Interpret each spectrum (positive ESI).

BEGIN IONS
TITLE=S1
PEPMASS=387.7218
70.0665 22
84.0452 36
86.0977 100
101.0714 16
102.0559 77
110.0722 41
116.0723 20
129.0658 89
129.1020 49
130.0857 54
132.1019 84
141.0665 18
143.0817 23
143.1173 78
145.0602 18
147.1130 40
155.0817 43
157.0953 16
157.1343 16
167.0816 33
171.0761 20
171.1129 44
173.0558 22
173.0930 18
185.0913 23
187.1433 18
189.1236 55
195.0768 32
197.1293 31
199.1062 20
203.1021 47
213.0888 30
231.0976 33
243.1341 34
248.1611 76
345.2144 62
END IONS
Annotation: Low-mass fragments fit 171.0761 C7H11N2O3+, 167.0816 C8H11N2O2+, 145.0602 C5H9N2O3+, 132.1019 C6H14NO2+, 129.0658 C5H9N2O2+, 101.0714 C4H9N2O+. RT = 70 s

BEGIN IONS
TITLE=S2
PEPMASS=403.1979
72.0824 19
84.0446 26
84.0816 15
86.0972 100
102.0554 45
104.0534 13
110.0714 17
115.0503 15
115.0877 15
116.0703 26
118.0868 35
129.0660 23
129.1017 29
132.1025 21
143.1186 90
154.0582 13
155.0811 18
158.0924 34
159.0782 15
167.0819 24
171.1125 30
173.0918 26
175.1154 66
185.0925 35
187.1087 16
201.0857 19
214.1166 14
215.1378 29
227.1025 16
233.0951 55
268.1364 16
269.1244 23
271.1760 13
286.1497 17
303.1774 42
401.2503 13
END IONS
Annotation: Low-mass fragments fit 173.0918 C7H13N2O3+, 132.1025 C6H14NO2+, 129.0660 C5H9N2O2+, 118.0868 C5H12NO2+, 116.0703 C5H10NO2+, 115.0503 C4H7N2O2+, 102.0554 C4H8NO2+, 84.0446 C4H6NO+. Possible markers: 84.0446 (glutamate or glutamine fragment). RT = 76 s

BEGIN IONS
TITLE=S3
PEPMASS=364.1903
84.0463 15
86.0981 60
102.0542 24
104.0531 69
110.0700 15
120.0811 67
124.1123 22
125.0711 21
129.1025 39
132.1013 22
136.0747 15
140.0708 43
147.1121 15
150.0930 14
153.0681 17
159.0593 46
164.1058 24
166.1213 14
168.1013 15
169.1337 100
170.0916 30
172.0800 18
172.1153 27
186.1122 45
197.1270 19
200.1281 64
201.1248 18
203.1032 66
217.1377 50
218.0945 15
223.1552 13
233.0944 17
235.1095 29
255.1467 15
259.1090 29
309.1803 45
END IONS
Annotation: Low-mass fragments fit 170.0916 C7H12N3O2+, 169.1337 C9H17N2O+, 147.1121 C6H15N2O2+, 140.0708 C7H10NO2+, 125.0711 C6H9N2O+, 124.1123 C8H14N+, 102.0542 C4H8NO2+. RT = 71 s

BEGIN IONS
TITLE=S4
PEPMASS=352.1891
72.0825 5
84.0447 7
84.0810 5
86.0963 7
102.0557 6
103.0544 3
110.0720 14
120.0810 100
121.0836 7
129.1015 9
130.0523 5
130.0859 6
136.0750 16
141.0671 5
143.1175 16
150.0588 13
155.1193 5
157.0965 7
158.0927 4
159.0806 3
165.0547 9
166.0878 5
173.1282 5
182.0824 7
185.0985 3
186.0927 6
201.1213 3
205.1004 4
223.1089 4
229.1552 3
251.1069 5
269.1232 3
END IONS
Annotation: Ranked ion formulas (unconfirmed): C14H30N3O5S+, score 0.10. Low-mass fragments fit 86.0963 C5H12N+, 84.0447 C4H6NO+. RT = 77 s

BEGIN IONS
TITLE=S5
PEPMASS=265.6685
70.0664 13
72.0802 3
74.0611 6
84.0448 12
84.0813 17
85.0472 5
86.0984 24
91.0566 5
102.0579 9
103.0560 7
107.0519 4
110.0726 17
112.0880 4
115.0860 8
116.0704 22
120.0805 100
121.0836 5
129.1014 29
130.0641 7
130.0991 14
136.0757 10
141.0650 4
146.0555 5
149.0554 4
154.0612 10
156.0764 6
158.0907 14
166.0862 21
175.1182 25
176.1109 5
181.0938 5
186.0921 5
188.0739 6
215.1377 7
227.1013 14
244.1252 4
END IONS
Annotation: Not annotated. RT = 57 s

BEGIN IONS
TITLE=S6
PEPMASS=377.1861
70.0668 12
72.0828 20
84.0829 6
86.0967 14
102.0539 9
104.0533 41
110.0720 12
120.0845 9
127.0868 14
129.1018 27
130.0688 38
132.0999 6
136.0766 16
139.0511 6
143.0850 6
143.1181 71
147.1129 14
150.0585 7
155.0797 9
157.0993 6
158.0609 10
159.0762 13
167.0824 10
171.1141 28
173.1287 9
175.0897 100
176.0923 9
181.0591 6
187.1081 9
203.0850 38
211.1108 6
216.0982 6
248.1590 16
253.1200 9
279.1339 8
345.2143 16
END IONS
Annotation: Low-mass fragments fit 159.0762 C6H11N2O3+, 147.1129 C6H15N2O2+, 143.1181 C7H15N2O+, 143.0850 C11H11+, 127.0868 C6H11N2O+, 86.0967 C5H12N+. RT = 74 s

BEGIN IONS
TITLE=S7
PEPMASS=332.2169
70.0675 18
72.0817 21
84.0454 9
84.0813 16 C5H10N+
86.0974 100
98.0596 8 C5H8NO+
102.0560 16
104.0533 8
110.0705 22 C5H8N3+
116.0700 10 C5H10NO2+
120.0795 22
126.0548 10 C6H8NO2+
129.0657 9 C5H9N2O2+
129.1024 31
130.0630 11
130.0850 13
132.0805 17 C9H10N+
132.1000 15
136.0752 33 C8H10NO+
143.1188 11
144.0812 13 C10H10N+
147.1115 8
155.0806 21 C7H11N2O2+
159.0904 41
165.1401 7
170.0598 9 C11H8NO+
173.0932 16
185.1655 69 C10H21N2O+
186.1691 7
195.1115 7
201.1237 11 C9H17N2O3+
203.1381 8 C9H19N2O3+
217.1174 53 C9H17N2O4+
218.1199 10
219.1322 16
226.1556 10 C11H20N3O2+
END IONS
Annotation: C15H30N3O5+; most likely C15H29N3O5 as [M+H]+. No structure assigned. (p = 0.93). RT = 58 s

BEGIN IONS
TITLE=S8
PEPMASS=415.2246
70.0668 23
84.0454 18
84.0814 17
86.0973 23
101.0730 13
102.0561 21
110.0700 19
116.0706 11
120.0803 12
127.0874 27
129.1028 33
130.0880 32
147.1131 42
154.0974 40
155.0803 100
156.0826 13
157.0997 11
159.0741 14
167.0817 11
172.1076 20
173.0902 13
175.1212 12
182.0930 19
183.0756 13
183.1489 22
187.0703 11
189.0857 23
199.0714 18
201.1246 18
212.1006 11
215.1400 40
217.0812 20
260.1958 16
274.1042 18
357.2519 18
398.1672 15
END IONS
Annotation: Low-mass fragments fit 172.1076 C7H14N3O2+, 116.0706 C5H10NO2+, 84.0814 C5H10N+. Possible markers: 84.0814 (lysine or pipecolate immonium). RT = 63 s

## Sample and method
Source: Mus musculus
MS platform: impact
Preparation in this study: C18 reversed-phase UHPLC, Bruker Maxis Impact QTOF, positive polarity data-dependent MS/MS; 5 µL injection; samples in 96-well plates.
Study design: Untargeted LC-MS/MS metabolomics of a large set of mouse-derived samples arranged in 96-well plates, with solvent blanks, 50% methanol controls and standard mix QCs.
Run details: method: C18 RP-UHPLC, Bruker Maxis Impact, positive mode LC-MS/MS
Keywords: GNPS, Metabolomics, mus musculus
